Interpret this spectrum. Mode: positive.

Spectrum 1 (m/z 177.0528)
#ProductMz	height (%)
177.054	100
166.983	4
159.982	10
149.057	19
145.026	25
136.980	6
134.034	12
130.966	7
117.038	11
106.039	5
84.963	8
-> Tentative composition C10H9O3+. Observed at 94 s.

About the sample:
Organism or sample type: Citrus sinensis
Mass spectrometer: maXis 4G
Material: leaf
Extract: ethanol (100%)
Data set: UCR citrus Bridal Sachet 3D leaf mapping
Keywords: citrus, orange, HLB, greening, leaf
